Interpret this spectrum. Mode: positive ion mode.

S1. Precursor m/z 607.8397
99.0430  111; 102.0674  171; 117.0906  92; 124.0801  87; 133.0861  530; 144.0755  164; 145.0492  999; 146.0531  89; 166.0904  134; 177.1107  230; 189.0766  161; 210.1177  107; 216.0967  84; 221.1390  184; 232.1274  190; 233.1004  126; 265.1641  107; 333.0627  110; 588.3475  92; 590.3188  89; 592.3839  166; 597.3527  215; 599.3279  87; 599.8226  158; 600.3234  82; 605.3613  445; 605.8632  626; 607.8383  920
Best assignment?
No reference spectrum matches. No formula scored well. Small ions: 133.0861 C6H13O3+. Observed at 4.3 min.

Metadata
Sample origin: Homo sapiens
Mass spectrometer: maXis
Study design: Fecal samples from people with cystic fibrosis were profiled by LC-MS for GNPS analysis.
Material: feces
Clinical group: cystic fibrosis
Project: CF Fecal study
MassIVE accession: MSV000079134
